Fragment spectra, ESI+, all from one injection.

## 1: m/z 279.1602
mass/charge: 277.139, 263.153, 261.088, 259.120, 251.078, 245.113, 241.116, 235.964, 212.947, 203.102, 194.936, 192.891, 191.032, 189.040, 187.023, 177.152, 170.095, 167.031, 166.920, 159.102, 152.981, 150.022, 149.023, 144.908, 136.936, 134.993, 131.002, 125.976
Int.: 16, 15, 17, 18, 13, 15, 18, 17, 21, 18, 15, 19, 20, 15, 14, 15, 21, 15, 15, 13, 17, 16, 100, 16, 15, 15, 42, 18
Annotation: Ion formula probably C16H23O4+. Some main peaks are unassigned, so the spectrum may be mixed. Retention 6.8 min.

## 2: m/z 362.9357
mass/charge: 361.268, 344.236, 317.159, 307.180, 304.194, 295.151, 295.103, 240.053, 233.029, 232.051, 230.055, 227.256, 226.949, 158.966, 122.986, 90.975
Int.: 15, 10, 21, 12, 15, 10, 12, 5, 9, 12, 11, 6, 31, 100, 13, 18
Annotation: Reads as inorganic or metal-containing ion. Confidence 0.80. Retention 10.9 min.

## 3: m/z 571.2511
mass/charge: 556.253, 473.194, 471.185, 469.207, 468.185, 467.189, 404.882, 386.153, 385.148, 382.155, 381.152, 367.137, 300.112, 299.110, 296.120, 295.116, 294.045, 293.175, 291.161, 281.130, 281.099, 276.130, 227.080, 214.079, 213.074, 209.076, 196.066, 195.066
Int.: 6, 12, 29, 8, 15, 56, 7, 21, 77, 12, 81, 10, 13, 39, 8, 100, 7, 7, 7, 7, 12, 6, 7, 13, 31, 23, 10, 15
assignment: -, -, C23H27N4O7+, -, C23H26N5O6+, -, -, -, -, -, -, -, -, -, -, -, C10H8N5O6+, -, -, -, -, C9H18N5O5+, C13H11N2O2+, -, -, -, -, -
Annotation: Ion formula probably C27H35N6O8+. Confidence 0.56. Retention 5.4 min.

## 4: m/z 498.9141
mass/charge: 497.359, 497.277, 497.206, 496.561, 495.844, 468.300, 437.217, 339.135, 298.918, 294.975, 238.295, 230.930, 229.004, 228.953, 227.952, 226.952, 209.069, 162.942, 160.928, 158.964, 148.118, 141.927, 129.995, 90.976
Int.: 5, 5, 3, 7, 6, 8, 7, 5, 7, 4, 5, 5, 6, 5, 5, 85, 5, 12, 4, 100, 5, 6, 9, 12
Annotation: Reads as inorganic or metal-containing ion. Confidence 0.80. Retention 10.4 min.

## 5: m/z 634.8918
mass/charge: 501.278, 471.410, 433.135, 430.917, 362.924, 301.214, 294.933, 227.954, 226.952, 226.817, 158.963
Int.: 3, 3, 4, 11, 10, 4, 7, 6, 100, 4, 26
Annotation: Reads as inorganic or metal-containing ion. Confidence 0.80. Retention 9.8 min.

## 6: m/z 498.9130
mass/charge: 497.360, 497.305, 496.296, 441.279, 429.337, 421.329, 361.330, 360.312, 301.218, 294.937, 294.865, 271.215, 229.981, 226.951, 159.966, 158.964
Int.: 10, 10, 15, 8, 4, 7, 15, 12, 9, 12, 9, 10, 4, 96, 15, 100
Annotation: Reads as inorganic or metal-containing ion. Confidence 0.80. Retention 9.2 min.

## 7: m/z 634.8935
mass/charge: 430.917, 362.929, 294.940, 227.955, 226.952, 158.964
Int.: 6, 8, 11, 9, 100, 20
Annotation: Reads as inorganic or metal-containing ion. Confidence 0.80. Retention 11.0 min.

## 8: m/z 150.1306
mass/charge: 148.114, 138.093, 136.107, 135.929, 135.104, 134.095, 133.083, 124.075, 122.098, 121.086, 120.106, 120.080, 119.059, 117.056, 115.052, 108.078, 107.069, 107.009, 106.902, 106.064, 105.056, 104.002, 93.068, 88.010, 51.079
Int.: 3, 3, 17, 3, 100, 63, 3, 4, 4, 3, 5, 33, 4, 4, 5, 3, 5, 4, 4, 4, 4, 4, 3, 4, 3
assignment: -, -, -, -, -, C9H12N+, -, -, C8H12N+, -, -, C8H10N+, -, -, -, -, -, -, -, -, -, -, -, -, -
Annotation: Ion formula probably C10H16N+. Confidence 0.90. Retention 6.6 min.

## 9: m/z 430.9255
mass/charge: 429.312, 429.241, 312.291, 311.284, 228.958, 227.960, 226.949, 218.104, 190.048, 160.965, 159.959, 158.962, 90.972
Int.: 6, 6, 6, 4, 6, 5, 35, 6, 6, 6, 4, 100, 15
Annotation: Reads as inorganic or metal-containing ion. Confidence 0.80. Retention 10.5 min.

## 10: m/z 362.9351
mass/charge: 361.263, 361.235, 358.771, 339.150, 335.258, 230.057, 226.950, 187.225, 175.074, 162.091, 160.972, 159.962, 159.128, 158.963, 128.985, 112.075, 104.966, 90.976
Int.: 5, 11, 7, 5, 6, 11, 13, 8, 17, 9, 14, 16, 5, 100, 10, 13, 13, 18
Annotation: Reads as inorganic or metal-containing ion. This scan alone may not settle the call. Confidence 0.59. Retention 9.9 min.

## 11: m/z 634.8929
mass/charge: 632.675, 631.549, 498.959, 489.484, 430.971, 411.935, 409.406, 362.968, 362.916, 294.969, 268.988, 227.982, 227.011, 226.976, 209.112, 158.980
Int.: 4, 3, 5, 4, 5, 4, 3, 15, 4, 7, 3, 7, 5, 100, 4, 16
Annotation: Reads as inorganic or metal-containing ion. Confidence 0.80. Retention 10.4 min.

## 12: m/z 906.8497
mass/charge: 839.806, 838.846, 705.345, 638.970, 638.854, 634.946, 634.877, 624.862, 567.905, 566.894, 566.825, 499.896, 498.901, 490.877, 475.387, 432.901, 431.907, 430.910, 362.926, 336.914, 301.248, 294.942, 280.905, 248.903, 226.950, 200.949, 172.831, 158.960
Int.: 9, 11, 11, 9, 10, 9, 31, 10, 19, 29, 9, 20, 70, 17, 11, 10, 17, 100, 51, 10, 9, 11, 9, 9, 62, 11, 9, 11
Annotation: Ion formula probably C57H112NO6+. Some main peaks are unassigned, so the spectrum may be mixed. Retention 10.0 min.

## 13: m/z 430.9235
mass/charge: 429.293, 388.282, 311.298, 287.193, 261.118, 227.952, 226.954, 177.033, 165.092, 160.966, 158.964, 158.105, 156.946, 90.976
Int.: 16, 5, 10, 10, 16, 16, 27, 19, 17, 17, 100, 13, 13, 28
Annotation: Reads as inorganic or metal-containing ion. Confidence 0.80. Retention 8.8 min.

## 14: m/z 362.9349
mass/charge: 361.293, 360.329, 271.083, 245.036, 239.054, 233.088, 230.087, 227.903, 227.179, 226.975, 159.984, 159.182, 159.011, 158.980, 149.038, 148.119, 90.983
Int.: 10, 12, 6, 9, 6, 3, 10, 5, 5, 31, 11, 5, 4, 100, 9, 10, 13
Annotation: Reads as inorganic or metal-containing ion. This scan alone may not settle the call. Confidence 0.68. Retention 10.4 min.

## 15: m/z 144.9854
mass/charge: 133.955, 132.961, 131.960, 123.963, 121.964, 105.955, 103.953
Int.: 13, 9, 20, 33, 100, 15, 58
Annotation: Reads as inorganic or metal-containing ion. Confidence 0.80. Retention 10.1 min.

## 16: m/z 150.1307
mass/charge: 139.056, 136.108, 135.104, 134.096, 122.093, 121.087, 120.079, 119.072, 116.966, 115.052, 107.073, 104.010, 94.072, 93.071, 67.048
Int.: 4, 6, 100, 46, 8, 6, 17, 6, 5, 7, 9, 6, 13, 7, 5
assignment: -, -, -, C9H12N+, -, -, C8H10N+, -, -, -, -, -, -, C7H9+, -
Annotation: Ion formula probably C10H16N+. Confidence 0.90. Retention 3.9 min.

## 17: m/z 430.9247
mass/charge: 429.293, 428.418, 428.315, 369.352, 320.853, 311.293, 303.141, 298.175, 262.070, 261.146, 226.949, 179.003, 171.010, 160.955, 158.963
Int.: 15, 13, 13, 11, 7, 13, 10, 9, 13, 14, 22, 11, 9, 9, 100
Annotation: Reads as inorganic or metal-containing ion. This scan alone may not settle the call. Confidence 0.74. Retention 9.3 min.

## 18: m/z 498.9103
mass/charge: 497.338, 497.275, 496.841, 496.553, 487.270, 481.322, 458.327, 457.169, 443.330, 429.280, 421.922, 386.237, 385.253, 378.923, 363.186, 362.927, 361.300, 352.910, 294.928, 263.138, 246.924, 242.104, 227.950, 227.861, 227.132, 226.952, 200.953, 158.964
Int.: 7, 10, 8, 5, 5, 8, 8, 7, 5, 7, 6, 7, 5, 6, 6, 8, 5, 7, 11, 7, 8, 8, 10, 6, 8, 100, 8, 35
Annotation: Reads as inorganic or metal-containing ion. This scan alone may not settle the call. Confidence 0.73. Retention 8.7 min.

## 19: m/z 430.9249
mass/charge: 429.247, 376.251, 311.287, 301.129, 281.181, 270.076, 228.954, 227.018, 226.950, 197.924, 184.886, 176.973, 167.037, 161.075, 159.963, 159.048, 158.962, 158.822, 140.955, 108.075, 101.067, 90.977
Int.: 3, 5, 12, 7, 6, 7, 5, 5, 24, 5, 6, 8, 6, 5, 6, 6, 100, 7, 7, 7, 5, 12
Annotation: Reads as inorganic or metal-containing ion. Confidence 0.80. Retention 9.9 min.

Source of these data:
Study organism: Scleractinia
Acquired on: maXis
Preparation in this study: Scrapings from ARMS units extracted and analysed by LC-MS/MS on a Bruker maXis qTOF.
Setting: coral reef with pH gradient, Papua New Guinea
Material: ARMS unit scrapings
Method: maXis qTOF LC-MS
Data set: Papua New Guinea pH gradient ARMS
Repository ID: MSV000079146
